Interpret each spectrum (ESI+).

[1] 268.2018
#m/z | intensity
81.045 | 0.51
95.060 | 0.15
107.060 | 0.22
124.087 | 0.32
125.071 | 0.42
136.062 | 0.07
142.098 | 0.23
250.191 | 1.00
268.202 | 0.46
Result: Tentatively CCCCCCCC(=O)NC(CO)Cc1cnc[nH]1 (C14H25N3O2, [M+H]+). Likely class: Fatty Acyls. (p = 0.64). Eluted at 494 s.
Possible structures for C14H25N3O2 [M+H]+ (probability): 64% CCCCCCCC(=O)NC(CO)Cc1cnc[nH]1; 36% something else
Peak formulas, by exact mass: m/z 81.045 C4H5N2+; m/z 95.060 C5H7N2+; m/z 107.060 C6H7N2+; m/z 124.087 C6H10N3+; m/z 125.071 C6H9N2O+; m/z 142.098 C6H12N3O+; m/z 250.191 C14H24N3O+; m/z 268.202 C14H26N3O2+ precursor

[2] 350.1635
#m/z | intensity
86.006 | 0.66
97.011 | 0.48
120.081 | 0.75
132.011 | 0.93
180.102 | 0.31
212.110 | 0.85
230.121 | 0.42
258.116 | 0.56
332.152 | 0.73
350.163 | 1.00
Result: Likely formula C15H27NO6S ([M+H]+, ion C15H28NO6S+). Likely class: Carboxylic acids and derivatives. (p = 0.86). Eluted at 495 s.
Possible structures for C15H27NO6S [M+H]+ (probability): 21% O=C(CCCCCCCC1NC(C(=O)O)CS1)OCC(O)CO (in silico); 79% something else
Peak formulas, by exact mass: m/z 86.006 C3H4NS+; m/z 97.011 C5H5S+; m/z 120.081 C8H10N+; m/z 132.011 C4H6NO2S+; m/z 180.102 C10H14NO2+; m/z 212.110 C11H18NOS+; m/z 230.121 C11H20NO2S+; m/z 258.116 C12H20NO3S+; m/z 332.152 C15H26NO5S+; m/z 350.163 C15H28NO6S+ precursor

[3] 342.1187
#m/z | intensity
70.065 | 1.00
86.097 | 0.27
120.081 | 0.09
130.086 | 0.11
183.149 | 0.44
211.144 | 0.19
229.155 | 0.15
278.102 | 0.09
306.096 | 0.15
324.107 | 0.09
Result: Likely formula C15H19NO8 ([M+H]+, ion C15H20NO8+). (p = 0.86). Eluted at 484 s.
Possible structures for C15H19NO8 [M+H]+ (probability): 17% O=C(O)C(Cc1ccccc1)NC(=O)C1OC(O)C(O)C(O)C1O (in silico); 4% O=C(O)C(Cc1ccccc1)NCC(=O)C(O)C(O)C(O)C(=O)O; 79% something else
Peak formulas, by exact mass: m/z 70.065 C4H8N+; m/z 86.097 C5H12N+; m/z 120.081 C8H10N+; m/z 130.086 C6H12NO2+; m/z 278.102 C14H16NO5+; m/z 306.096 C15H16NO6+; m/z 324.107 C15H18NO7+

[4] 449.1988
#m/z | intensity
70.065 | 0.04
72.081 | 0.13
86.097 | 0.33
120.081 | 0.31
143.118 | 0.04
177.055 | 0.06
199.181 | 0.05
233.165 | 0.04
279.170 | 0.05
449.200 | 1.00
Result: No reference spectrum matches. No formula scored well. Low-mass fragments fit 143.118 C7H15N2O+, 120.081 C8H10N+, 86.097 C5H12N+, 72.081 C4H10N+, 70.065 C4H8N+. Eluted at 501 s.

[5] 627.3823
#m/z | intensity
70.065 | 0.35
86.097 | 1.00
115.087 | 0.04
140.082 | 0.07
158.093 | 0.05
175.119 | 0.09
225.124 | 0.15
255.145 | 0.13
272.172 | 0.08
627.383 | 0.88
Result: Tentative composition C28H51N8O8+. (p = 0.81). Eluted at 489 s.
Peak formulas, by exact mass: m/z 70.065 C4H8N+; m/z 86.097 C5H12N+; m/z 115.087 C5H11N2O+; m/z 140.082 C6H10N3O+; m/z 158.093 C6H12N3O2+; m/z 175.119 C6H15N4O2+; m/z 225.124 C11H17N2O3+; m/z 255.145 C11H19N4O3+; m/z 272.172 C11H22N5O3+; m/z 627.383 C28H51N8O8+ precursor

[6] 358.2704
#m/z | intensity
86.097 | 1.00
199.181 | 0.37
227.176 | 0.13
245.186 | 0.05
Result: Likely formula C18H35N3O4 ([M+H]+, ion C18H36N3O4+). (p = 0.99). Eluted at 495 s.
Possible structures for C18H35N3O4 [M+H]+ (probability): 15% Leu-leu-leu, CC(C)CC(N)C(=O)NC(CC(C)C)C(=O)NC(CC(C)C)C(=O)O; 4% Ile-Ile-Ile, CCC(C)C(N)C(=O)NC(C(=O)NC(C(=O)O)C(C)CC)C(C)CC; 81% something else
Peak formulas, by exact mass: m/z 86.097 C5H12N+; m/z 199.181 C11H23N2O+; m/z 227.176 C12H23N2O2+; m/z 245.186 C12H25N2O3+

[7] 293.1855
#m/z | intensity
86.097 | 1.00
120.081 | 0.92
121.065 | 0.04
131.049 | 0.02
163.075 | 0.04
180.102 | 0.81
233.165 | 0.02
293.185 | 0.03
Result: Likely COC(=O)C(Cc1ccccc1)NC(=O)C(N)CC(C)C or a close isomer (C16H24N2O3, [M+H]+). Likely class: Carboxylic acids and derivatives. (p = 0.70). Eluted at 502 s.
Possible structures for C16H24N2O3 [M+H]+ (probability): 70% COC(=O)C(Cc1ccccc1)NC(=O)C(N)CC(C)C; 30% something else
Peak formulas, by exact mass: m/z 86.097 C5H12N+; m/z 120.081 C8H10N+; m/z 180.102 C10H14NO2+; m/z 293.185 C16H25N2O3+ precursor

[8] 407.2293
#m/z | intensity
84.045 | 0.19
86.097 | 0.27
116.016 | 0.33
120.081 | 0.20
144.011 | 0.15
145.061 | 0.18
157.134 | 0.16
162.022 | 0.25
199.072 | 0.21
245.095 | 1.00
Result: Likely formula C20H30N4O5 ([M+H]+, ion C20H31N4O5+). A better scan would help confirm this. (p = 0.77). Eluted at 489 s.
Possible structures for C20H30N4O5 [M+H]+ (probability): 31% Gln-Leu-Phe, CC(C)CC(NC(=O)C(N)CCC(N)=O)C(=O)NC(Cc1ccccc1)C(=O)O; 8% Gln-Ile-Phe, CCC(C)C(NC(=O)C(N)CCC(N)=O)C(=O)NC(Cc1ccccc1)C(=O)O; 61% something else
Peak formulas, by exact mass: m/z 84.045 C4H6NO+; m/z 86.097 C5H12N+; m/z 120.081 C8H10N+; m/z 145.061 C5H9N2O3+; m/z 157.134 C8H17N2O+; m/z 199.072 C8H11N2O4+; m/z 245.095 C18H13O+

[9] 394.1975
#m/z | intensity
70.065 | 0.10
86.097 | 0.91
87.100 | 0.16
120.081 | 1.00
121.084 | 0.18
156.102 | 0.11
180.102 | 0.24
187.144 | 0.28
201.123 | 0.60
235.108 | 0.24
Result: Likely formula C19H27N3O6 ([M+H]+, ion C19H28N3O6+). Likely class: Polypeptides. A better scan would help confirm this. (p = 0.93). Eluted at 504 s.
Possible structures for C19H27N3O6 [M+H]+ (probability): 30% Asp-Phe-Leu, CC(C)CC(NC(=O)C(Cc1ccccc1)NC(=O)C(N)CC(=O)O)C(=O)O; 16% Asp-Phe-Ile, CCC(C)C(NC(=O)C(Cc1ccccc1)NC(=O)C(N)CC(=O)O)C(=O)O; 54% something else
Peak formulas, by exact mass: m/z 70.065 C4H8N+; m/z 86.097 C5H12N+; m/z 120.081 C8H10N+; m/z 156.102 C8H14NO2+; m/z 180.102 C10H14NO2+; m/z 187.144 C9H19N2O2+; m/z 201.123 C9H17N2O3+; m/z 235.108 C12H15N2O3+

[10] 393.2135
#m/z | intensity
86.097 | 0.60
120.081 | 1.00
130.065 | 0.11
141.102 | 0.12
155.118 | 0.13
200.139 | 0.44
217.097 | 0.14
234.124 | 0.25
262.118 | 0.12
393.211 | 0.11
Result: Tentatively Asn-Ile-Phe, CCC(C)C(NC(=O)C(N)CC(N)=O)C(=O)NC(Cc1ccccc1)C(=O)O or a related isomer (C19H28N4O5, [M+H]+). Likely class: Polypeptides. (p = 0.52). Eluted at 488 s.
Possible structures for C19H28N4O5 [M+H]+ (probability): 9% Asn-Ile-Phe, CCC(C)C(NC(=O)C(N)CC(N)=O)C(=O)NC(Cc1ccccc1)C(=O)O; 8% Asn-Leu-Phe, CC(C)CC(NC(=O)C(N)CC(N)=O)C(=O)NC(Cc1ccccc1)C(=O)O; 83% something else
Peak formulas, by exact mass: m/z 86.097 C5H12N+; m/z 120.081 C8H10N+; m/z 130.065 C9H8N+; m/z 141.102 C7H13N2O+; m/z 155.118 C8H15N2O+; m/z 200.139 C9H18N3O2+; m/z 217.097 C12H13N2O2+; m/z 234.124 C12H16N3O2+; m/z 262.118 C13H16N3O3+; m/z 393.211 C19H29N4O5+ precursor

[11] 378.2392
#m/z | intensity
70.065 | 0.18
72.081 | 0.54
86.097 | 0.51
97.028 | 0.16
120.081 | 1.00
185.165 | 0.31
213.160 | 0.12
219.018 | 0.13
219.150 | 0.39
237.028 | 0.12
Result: Tentatively Val-Phe-Ile, CCC(C)C(NC(=O)C(Cc1ccccc1)NC(=O)C(N)C(C)C)C(=O)O or a related isomer (C20H31N3O4, [M+H]+). Likely class: Polypeptides. (p = 0.52). Eluted at 501 s.
Peak formulas, by exact mass: m/z 70.065 C4H8N+; m/z 72.081 C4H10N+; m/z 86.097 C5H12N+; m/z 97.028 C5H5O2+; m/z 120.081 C8H10N+; m/z 185.165 C10H21N2O+; m/z 213.160 C11H21N2O2+; m/z 219.150 C13H19N2O+

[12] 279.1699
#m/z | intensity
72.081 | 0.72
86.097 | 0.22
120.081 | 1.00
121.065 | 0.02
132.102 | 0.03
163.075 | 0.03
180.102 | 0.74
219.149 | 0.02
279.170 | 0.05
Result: Tentatively COC(=O)C(Cc1ccccc1)NC(=O)C(N)C(C)C or a related isomer (C15H22N2O3, [M+H]+). Likely class: Carboxylic acids and derivatives. (p = 0.59). Eluted at 491 s.
Possible structures for C15H22N2O3 [M+H]+ (probability): 59% COC(=O)C(Cc1ccccc1)NC(=O)C(N)C(C)C; 8% methyl 2-(2-aminopentanoylamino)-3-phenylpropanoate, CCCC(N)C(=O)NC(Cc1ccccc1)C(=O)OC; 33% something else
Peak formulas, by exact mass: m/z 72.081 C4H10N+; m/z 86.097 C5H12N+; m/z 120.081 C8H10N+; m/z 180.102 C10H14NO2+; m/z 279.170 C15H23N2O3+ precursor

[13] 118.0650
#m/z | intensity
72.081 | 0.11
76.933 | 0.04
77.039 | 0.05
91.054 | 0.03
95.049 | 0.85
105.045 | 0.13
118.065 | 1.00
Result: Composition C8H8N+; not identified further. A better scan would help confirm this. Eluted at 481 s.

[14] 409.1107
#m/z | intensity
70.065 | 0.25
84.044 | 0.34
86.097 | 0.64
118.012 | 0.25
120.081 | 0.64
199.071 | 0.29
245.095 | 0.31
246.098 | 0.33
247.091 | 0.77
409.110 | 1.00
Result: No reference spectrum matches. No formula scored well. Low-mass fragments fit 120.081 C8H10N+, 86.097 C5H12N+, 84.044 C4H6NO+, 70.065 C4H8N+. Eluted at 486 s.

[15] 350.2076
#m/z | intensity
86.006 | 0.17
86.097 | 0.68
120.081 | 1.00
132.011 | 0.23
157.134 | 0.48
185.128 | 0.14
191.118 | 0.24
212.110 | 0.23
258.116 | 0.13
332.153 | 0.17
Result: Likely formula C18H27N3O4 ([M+H]+, ion C18H28N3O4+). (p = 0.82). Eluted at 494 s.
Possible structures for C18H27N3O4 [M+H]+ (probability): 15% Leu-Ala-Phe, CC(C)CC(N)C(=O)NC(C)C(=O)NC(Cc1ccccc1)C(=O)O; 13% Ala-Leu-Phe, CC(C)CC(NC(=O)C(C)N)C(=O)NC(Cc1ccccc1)C(=O)O; 7% Ala-Phe-Leu, CC(C)CC(NC(=O)C(Cc1ccccc1)NC(=O)C(C)N)C(=O)O; 4% Leu-Phe-Ala, CC(C)CC(N)C(=O)NC(Cc1ccccc1)C(=O)NC(C)C(=O)O; 61% something else
Peak formulas, by exact mass: m/z 86.097 C5H12N+; m/z 120.081 C8H10N+; m/z 157.134 C8H17N2O+; m/z 185.128 C9H17N2O2+; m/z 191.118 C11H15N2O+

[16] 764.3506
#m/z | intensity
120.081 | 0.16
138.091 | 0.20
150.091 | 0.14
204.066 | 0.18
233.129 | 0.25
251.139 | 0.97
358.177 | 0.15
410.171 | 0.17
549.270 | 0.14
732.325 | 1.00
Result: Likely formula C39H49N5O11 ([M+H]+, ion C39H50N5O11+). (p = 0.73). Eluted at 494 s.
Peak formulas, by exact mass: m/z 120.081 C8H10N+; m/z 138.091 C8H12NO+; m/z 150.091 C9H12NO+; m/z 204.066 C11H10NO3+; m/z 233.129 C13H17N2O2+; m/z 251.139 C13H19N2O3+; m/z 358.177 C19H24N3O4+; m/z 410.171 C22H24N3O5+; m/z 732.325 C38H46N5O10+

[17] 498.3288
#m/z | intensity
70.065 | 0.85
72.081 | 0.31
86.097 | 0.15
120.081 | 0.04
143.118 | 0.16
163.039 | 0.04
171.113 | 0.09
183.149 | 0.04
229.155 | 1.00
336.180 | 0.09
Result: Tentatively CCC(C)C(N)C(=O)NC(C(=O)N1CCCC1C(=O)NC(C(=O)NC(C)C(=O)O)C(C)C)C(C)C or a related isomer (C24H43N5O6, [M+H]+). Likely class: Polypeptides. (p = 0.51). Eluted at 501 s.
Peak formulas, by exact mass: m/z 70.065 C4H8N+; m/z 72.081 C4H10N+; m/z 86.097 C5H12N+; m/z 120.081 C8H10N+; m/z 143.118 C7H15N2O+; m/z 171.113 C8H15N2O2+; m/z 183.149 C10H19N2O+; m/z 229.155 C11H21N2O3+; m/z 336.180 C18H26NO5+

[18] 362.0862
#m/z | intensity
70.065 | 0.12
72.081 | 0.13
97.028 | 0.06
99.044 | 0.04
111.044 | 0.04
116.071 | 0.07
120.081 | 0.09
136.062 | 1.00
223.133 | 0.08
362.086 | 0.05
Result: Likely formula C11H16N5O7P ([M+H]+, ion C11H17N5O7P+). (p = 0.99). Eluted at 485 s.
Possible structures for C11H16N5O7P [M+H]+ (probability): 8% 2'-O-methyladenosine 5'-monophosphate, COC1C(O)C(COP(=O)(O)O)OC1n1cnc2c(N)ncnc21; 8% COC1C(OP(=O)(O)O)C(CO)OC1n1cnc2c(N)ncnc21; 84% something else
Peak formulas, by exact mass: m/z 70.065 C4H8N+; m/z 72.081 C4H10N+; m/z 97.028 C5H5O2+; m/z 99.044 C5H7O2+; m/z 111.044 C6H7O2+; m/z 116.071 C5H10NO2+; m/z 120.081 C8H10N+; m/z 136.062 C5H6N5+; m/z 362.086 C11H17N5O7P+ precursor

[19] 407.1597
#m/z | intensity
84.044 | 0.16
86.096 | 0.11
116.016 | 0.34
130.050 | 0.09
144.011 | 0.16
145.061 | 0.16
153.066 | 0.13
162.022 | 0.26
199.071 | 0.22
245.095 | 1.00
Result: Tentative composition C15H27N4O7S+. (p = 0.53). Eluted at 487 s.
Peak formulas, by exact mass: m/z 84.044 C4H6NO+; m/z 86.096 C5H12N+; m/z 116.016 C4H6NOS+; m/z 130.050 C5H8NO3+; m/z 144.011 C5H6NO2S+; m/z 145.061 C5H9N2O3+; m/z 153.066 C7H9N2O2+; m/z 162.022 C5H8NO3S+; m/z 199.071 C8H11N2O4+; m/z 245.095 C10H17N2O3S+

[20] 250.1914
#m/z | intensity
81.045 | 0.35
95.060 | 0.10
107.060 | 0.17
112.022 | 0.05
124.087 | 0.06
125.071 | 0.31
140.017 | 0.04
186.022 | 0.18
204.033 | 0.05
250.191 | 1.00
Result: Tentative composition C14H24N3O+. (p = 0.75). Eluted at 497 s.
Peak formulas, by exact mass: m/z 81.045 C4H5N2+; m/z 95.060 C5H7N2+; m/z 107.060 C6H7N2+; m/z 124.087 C6H10N3+; m/z 125.071 C6H9N2O+; m/z 250.191 C14H24N3O+ precursor

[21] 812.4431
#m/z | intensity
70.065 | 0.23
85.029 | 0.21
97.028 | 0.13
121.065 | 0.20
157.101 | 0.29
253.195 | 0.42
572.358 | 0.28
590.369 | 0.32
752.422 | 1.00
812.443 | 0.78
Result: Tentative composition C41H66NO15+. (p = 0.77). Eluted at 490 s.
Peak formulas, by exact mass: m/z 70.065 C4H8N+; m/z 85.029 C4H5O2+; m/z 97.028 C5H5O2+; m/z 121.065 C8H9O+; m/z 157.101 C12H13+; m/z 253.195 C19H25+; m/z 572.358 C33H50NO7+; m/z 590.369 C33H52NO8+; m/z 752.422 C39H62NO13+; m/z 812.443 C41H66NO15+ precursor

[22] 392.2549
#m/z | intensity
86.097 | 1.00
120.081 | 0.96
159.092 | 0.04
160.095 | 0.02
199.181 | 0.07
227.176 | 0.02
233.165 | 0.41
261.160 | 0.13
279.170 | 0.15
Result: Tentatively Leu-Leu-Phe, CC(C)CC(N)C(=O)NC(CC(C)C)C(=O)NC(Cc1ccccc1)C(=O)O or a related isomer (C21H33N3O4, [M+H]+). Likely class: Polypeptides. (p = 0.52). Eluted at 503 s.
Possible structures for C21H33N3O4 [M+H]+ (probability): 21% Leu-Leu-Phe, CC(C)CC(N)C(=O)NC(CC(C)C)C(=O)NC(Cc1ccccc1)C(=O)O; 5% Ile-Leu-Phe, CCC(C)C(N)C(=O)NC(CC(C)C)C(=O)NC(Cc1ccccc1)C(=O)O; 5% Leu-Ile-Phe, CCC(C)C(NC(=O)C(N)CC(C)C)C(=O)NC(Cc1ccccc1)C(=O)O; 4% Ile-Ile-Phe, CCC(C)C(N)C(=O)NC(C(=O)NC(Cc1ccccc1)C(=O)O)C(C)CC; 65% something else
Peak formulas, by exact mass: m/z 86.097 C5H12N+; m/z 120.081 C8H10N+; m/z 199.181 C11H23N2O+; m/z 233.165 C14H21N2O+; m/z 261.160 C15H21N2O2+; m/z 279.170 C15H23N2O3+

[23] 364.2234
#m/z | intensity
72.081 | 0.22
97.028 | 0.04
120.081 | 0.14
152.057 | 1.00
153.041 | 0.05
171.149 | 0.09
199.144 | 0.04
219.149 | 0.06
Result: Tentative composition C19H30N3O4+. A better scan would help confirm this. Eluted at 486 s.

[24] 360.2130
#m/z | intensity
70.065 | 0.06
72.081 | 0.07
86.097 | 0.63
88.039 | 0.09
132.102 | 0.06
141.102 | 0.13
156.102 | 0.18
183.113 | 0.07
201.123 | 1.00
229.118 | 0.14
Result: Tentatively Asp-Leu-Ile, CCC(C)C(NC(=O)C(CC(C)C)NC(=O)C(N)CC(=O)O)C(=O)O or a related isomer (C16H29N3O6, [M+H]+). Likely class: Polypeptides. (p = 0.51). Eluted at 490 s.
Possible structures for C16H29N3O6 [M+H]+ (probability): 11% Asp-Ile-Ile, CCC(C)C(NC(=O)C(NC(=O)C(N)CC(=O)O)C(C)CC)C(=O)O; 8% Asp-Leu-Ile, CCC(C)C(NC(=O)C(CC(C)C)NC(=O)C(N)CC(=O)O)C(=O)O; 7% Asp-Leu-Leu, CC(C)CC(NC(=O)C(CC(C)C)NC(=O)C(N)CC(=O)O)C(=O)O; 7% Asp-Ile-Leu, CCC(C)C(NC(=O)C(N)CC(=O)O)C(=O)NC(CC(C)C)C(=O)O; 67% something else
Peak formulas, by exact mass: m/z 70.065 C4H8N+; m/z 72.081 C4H10N+; m/z 86.097 C5H12N+; m/z 88.039 C3H6NO2+; m/z 132.102 C6H14NO2+; m/z 141.102 C7H13N2O+; m/z 156.102 C8H14NO2+; m/z 183.113 C9H15N2O2+; m/z 201.123 C9H17N2O3+; m/z 229.118 C10H17N2O4+

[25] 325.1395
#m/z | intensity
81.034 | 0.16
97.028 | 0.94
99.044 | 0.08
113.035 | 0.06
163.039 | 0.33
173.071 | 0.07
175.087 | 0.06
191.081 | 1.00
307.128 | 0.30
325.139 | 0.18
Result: [M+H]+ of C15H20N2O6, probably Quinoxalinedione + 2Methyl +, Cc1cc2[nH]c(=O)c(=O)n(CC(O)C(O)C(O)CO)c2cc1C. Likely class: Diazanaphthalenes. (p = 0.77). Eluted at 486 s.
Possible structures for C15H20N2O6 [M+H]+ (probability): 77% Quinoxalinedione + 2Methyl +, Cc1cc2[nH]c(=O)c(=O)n(CC(O)C(O)C(O)CO)c2cc1C; 23% something else
Peak formulas, by exact mass: m/z 81.034 C5H5O+; m/z 97.028 C5H5O2+; m/z 99.044 C5H7O2+; m/z 113.035 C4H5N2O2+; m/z 163.039 C9H7O3+; m/z 173.071 C10H9N2O+; m/z 175.087 C10H11N2O+; m/z 191.081 C10H11N2O2+ from *n1c(=O)c(=O)[nH]c2cc(C)c(C)cc21; m/z 307.128 C15H19N2O5+; m/z 325.139 C15H21N2O6+ precursor

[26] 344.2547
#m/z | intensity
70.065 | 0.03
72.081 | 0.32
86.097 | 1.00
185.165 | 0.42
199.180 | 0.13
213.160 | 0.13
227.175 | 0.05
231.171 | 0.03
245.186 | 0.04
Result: Tentatively Val-Leu-Ile, CCC(C)C(NC(=O)C(CC(C)C)NC(=O)C(N)C(C)C)C(=O)O or a related isomer (C17H33N3O4, [M+H]+). Likely class: Polypeptides. (p = 0.51). Eluted at 483 s.
Peak formulas, by exact mass: m/z 72.081 C4H10N+; m/z 86.097 C5H12N+; m/z 185.165 C10H21N2O+; m/z 199.180 C11H23N2O+; m/z 213.160 C11H21N2O2+; m/z 227.175 C12H23N2O2+

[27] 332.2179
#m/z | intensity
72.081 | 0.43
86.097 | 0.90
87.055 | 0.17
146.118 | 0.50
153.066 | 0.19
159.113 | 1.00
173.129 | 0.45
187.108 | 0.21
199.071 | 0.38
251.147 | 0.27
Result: Likely formula C15H29N3O5 ([M+H]+, ion C15H30N3O5+). A better scan would help confirm this. (p = 0.88). Eluted at 487 s.
Possible structures for C15H29N3O5 [M+H]+ (probability): 9% Ile-Ser-Ile, CCC(C)C(N)C(=O)NC(CO)C(=O)NC(C(=O)O)C(C)CC; 5% Leu-Ser-Leu, CC(C)CC(N)C(=O)NC(CO)C(=O)NC(CC(C)C)C(=O)O; 4% Ile-Ser-Leu, CCC(C)C(N)C(=O)NC(CO)C(=O)NC(CC(C)C)C(=O)O; 3% Leu-Ser-Ile, CCC(C)C(NC(=O)C(CO)NC(=O)C(N)CC(C)C)C(=O)O; 79% something else
Peak formulas, by exact mass: m/z 72.081 C4H10N+; m/z 86.097 C5H12N+; m/z 87.055 C3H7N2O+; m/z 146.118 C7H16NO2+; m/z 153.066 C7H9N2O2+; m/z 159.113 C7H15N2O2+; m/z 173.129 C8H17N2O2+; m/z 187.108 C8H15N2O3+

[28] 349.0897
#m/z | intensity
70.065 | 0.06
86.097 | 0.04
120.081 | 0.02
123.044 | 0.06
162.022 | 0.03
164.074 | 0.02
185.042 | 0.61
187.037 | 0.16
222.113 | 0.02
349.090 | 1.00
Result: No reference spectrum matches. No formula scored well. Losses from the precursor: C6H10O5 to 187.037. Low-mass fragments fit 123.044 C7H7O2+, 86.097 C5H12N+, 70.065 C4H8N+. Eluted at 487 s.

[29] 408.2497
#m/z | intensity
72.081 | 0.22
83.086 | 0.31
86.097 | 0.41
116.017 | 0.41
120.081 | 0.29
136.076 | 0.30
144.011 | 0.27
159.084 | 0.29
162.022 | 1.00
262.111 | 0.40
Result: Likely formula C21H33N3O5 ([M+H]+, ion C21H34N3O5+). Likely class: Polypeptides. A better scan would help confirm this. (p = 0.87). Eluted at 495 s.
Peak formulas, by exact mass: m/z 72.081 C4H10N+; m/z 83.086 C6H11+; m/z 86.097 C5H12N+; m/z 120.081 C8H10N+; m/z 136.076 C8H10NO+

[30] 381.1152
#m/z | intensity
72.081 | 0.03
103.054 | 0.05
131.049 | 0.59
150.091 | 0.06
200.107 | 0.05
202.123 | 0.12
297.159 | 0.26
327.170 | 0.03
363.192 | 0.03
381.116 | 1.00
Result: Likely formula C16H22O9 ([M+Na]+, ion C16H22NaO9+). A better scan would help confirm this. (p = 0.85). Eluted at 480 s.
Peak formulas, by exact mass: m/z 103.054 C8H7+; m/z 131.049 C9H7O+; m/z 381.116 C16H22NaO9+ precursor

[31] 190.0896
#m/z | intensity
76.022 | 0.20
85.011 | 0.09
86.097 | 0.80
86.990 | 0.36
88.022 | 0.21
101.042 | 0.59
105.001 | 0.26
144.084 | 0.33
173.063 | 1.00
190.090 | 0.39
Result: Tentatively 2-(2-methylpropyl)-1,3-thiazolidine-4-carboxylic acid, CC(C)CC1NC(C(=O)O)CS1 (C8H15NO2S, [M+H]+). Likely class: Carboxylic acids and derivatives. (p = 0.68). Eluted at 488 s.
Possible structures for C8H15NO2S [M+H]+ (probability): 68% 2-(2-methylpropyl)-1,3-thiazolidine-4-carboxylic acid, CC(C)CC1NC(C(=O)O)CS1; 5% 2-butan-2-yl-1,3-thiazolidine-4-carboxylic acid, CCC(C)C1NC(C(=O)O)CS1; 27% something else
Peak formulas, by exact mass: m/z 76.022 C2H6NS+; m/z 85.011 C4H5S+; m/z 86.097 C5H12N+; m/z 86.990 C3H3OS+; m/z 88.022 C3H6NS+; m/z 101.042 C5H9S+; m/z 105.001 C3H5O2S+; m/z 144.084 C7H14NS+; m/z 173.063 C8H13O2S+; m/z 190.090 C8H16NO2S+ precursor

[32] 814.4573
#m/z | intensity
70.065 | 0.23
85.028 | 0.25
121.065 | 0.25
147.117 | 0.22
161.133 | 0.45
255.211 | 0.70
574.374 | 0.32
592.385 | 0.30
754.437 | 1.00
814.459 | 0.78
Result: Likely formula C41H67NO15 ([M+H]+, ion C41H68NO15+). Likely class: Steroids and steroid derivatives. (p = 0.75). Eluted at 490 s.
Peak formulas, by exact mass: m/z 70.065 C4H8N+; m/z 85.028 C4H5O2+; m/z 121.065 C8H9O+; m/z 147.117 C11H15+; m/z 161.133 C12H17+; m/z 255.211 C19H27+; m/z 574.374 C33H52NO7+; m/z 592.385 C33H54NO8+; m/z 754.437 C39H64NO13+; m/z 814.459 C41H68NO15+ precursor

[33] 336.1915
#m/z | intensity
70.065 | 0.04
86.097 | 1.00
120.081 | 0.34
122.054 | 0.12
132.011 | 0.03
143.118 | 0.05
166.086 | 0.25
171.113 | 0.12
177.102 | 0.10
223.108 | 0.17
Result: Tentatively Ile-Gly-Phe, CCC(C)C(N)C(=O)NCC(=O)NC(Cc1ccccc1)C(=O)O or a related isomer (C17H25N3O4, [M+H]+). Likely class: Polypeptides. (p = 0.60). Eluted at 487 s.
Possible structures for C17H25N3O4 [M+H]+ (probability): 60% Ile-Gly-Phe, CCC(C)C(N)C(=O)NCC(=O)NC(Cc1ccccc1)C(=O)O; 15% Leu-Gly-Phe, CC(C)CC(N)C(=O)NCC(=O)NC(Cc1ccccc1)C(=O)O; 25% something else
Peak formulas, by exact mass: m/z 86.097 C5H12N+; m/z 120.081 C8H10N+; m/z 143.118 C7H15N2O+; m/z 166.086 C9H12NO2+; m/z 171.113 C8H15N2O2+; m/z 177.102 C10H13N2O+; m/z 223.108 C11H15N2O3+

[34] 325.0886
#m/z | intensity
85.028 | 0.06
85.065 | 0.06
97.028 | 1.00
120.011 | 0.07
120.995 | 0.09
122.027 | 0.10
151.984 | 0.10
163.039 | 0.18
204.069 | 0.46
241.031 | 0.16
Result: Likely formula C11H20N2O5S2 ([M+H]+, ion C11H21N2O5S2+). Likely class: Carboxylic acids and derivatives. A better scan would help confirm this. (p = 0.93). Eluted at 499 s.
Possible structures for C11H20N2O5S2 [M+H]+ (probability): 20% CCCCC(=O)NC(CSSCC(N)C(=O)O)C(=O)O (in silico); 80% something else
Peak formulas, by exact mass: m/z 85.028 C4H5O2+; m/z 85.065 C5H9O+; m/z 97.028 C5H5O2+; m/z 120.011 C3H6NO2S+; m/z 120.995 C3H5O3S+; m/z 122.027 C3H8NO2S+; m/z 151.984 C3H6NO2S2+; m/z 163.039 C9H7O3+; m/z 204.069 C8H14NO3S+; m/z 241.031 C6H13N2O4S2+

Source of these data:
Species: Solanum lycopersicum
MS platform: Q Exactive
Preparation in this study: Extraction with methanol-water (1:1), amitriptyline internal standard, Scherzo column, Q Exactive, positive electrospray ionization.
Material: Endocarp
Extract: methanol-water (1:1)
Method: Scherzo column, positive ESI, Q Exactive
Study: Tomato Endophyte Positive Mode
Accession: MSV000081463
